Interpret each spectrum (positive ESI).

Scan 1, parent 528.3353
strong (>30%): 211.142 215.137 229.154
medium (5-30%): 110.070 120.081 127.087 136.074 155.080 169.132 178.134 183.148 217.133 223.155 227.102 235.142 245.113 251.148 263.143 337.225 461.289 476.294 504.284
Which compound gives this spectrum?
Low-mass fragments fit 127.087 C6H11N2O+, 120.081 C8H10N+. Retention time: 5.2 min.

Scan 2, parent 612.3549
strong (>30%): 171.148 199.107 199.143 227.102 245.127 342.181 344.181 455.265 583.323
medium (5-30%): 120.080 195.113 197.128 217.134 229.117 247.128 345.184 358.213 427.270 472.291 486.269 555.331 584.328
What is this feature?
Low-mass fragments fit 120.080 C8H10N+. Retention time: 5.3 min.

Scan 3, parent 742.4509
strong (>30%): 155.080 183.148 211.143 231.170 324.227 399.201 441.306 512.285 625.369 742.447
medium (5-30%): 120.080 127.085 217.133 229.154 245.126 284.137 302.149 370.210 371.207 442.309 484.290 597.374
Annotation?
[M+H]+ of C38H59N7O8; a weak lead is CCC(C)C(NC(=O)C(NC(=O)C1CCCN1C(=O)C(Cc1ccccc1)NC(=O)C1CCCN1C(=O)CN)C(C)CC)C(=O)NC(C(=O)O)C(C)C or something close to it. Estimated probability 0.52. Retention time: 5.2 min.
Annotated peaks: 120.080 C8H10N+; 127.085 C6H11N2O+; 155.080 C7H11N2O2+; 183.148 C10H19N2O+; 211.143 C11H19N2O2+; 217.133 C13H17N2O+; 229.154 C11H21N2O3+; 231.170 C11H23N2O3+; 284.137 C16H18N3O2+; 302.149 C16H20N3O3+; 324.227 C17H30N3O3+; 370.210 C21H28N3O3+; 512.285 C27H38N5O5+; 742.447 C38H60N7O8+ (precursor)
Possible structures for C38H59N7O8 [M+H]+ (probability): CCC(C)C(NC(=O)C(NC(=O)C1CCCN1C(=O)C(Cc1ccccc1)NC(=O)C1CCCN1C(=O)CN)C(C)CC)C(=O)NC(C(=O)O)C(C)C, p=0.42; CCC(C)C(NC(=O)C1CCCN1C(=O)C(Cc1ccccc1)NC(=O)C1CCCN1C(=O)CN)C(=O)NC(CC(C)C)C(=O)NC(C(=O)O)C(C)C, p=0.12; something else, p=0.46

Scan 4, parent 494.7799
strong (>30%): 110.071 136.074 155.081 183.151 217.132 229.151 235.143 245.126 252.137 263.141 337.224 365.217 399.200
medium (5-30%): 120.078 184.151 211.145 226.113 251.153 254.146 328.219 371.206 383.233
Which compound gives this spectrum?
Unknown. Retention time: 5.2 min.

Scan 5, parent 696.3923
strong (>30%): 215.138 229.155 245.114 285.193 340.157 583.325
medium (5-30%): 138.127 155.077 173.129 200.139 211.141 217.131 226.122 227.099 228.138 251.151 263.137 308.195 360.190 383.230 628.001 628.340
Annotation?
Unknown. Retention time: 5.5 min.

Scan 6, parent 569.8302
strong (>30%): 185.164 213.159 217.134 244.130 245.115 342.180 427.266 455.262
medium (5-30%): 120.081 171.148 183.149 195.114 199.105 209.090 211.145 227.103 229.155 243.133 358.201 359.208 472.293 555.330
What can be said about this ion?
Low-mass fragments fit 120.081 C8H10N+. Retention time: 5.2 min.

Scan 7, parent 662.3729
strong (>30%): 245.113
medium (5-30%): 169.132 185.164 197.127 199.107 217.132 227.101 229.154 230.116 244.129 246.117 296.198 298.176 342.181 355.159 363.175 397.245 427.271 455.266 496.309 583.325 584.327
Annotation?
No confident match or formula. Retention time: 5.2 min.

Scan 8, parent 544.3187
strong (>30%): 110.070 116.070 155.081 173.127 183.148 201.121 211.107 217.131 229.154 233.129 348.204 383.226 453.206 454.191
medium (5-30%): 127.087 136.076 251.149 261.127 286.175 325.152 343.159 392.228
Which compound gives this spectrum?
Low-mass fragments fit 127.087 C6H11N2O+, 116.070 C5H10NO2+. Retention time: 5.3 min.

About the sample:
Organism: Staphylococcus aureus
MS platform: impact
Study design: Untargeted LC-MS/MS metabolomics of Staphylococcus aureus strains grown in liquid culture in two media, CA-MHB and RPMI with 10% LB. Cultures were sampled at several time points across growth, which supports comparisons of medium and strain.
Time: 2.0 h
Method: positive polarity, MS2
Strain: LAC
Medium: CA-MHB
Dataset: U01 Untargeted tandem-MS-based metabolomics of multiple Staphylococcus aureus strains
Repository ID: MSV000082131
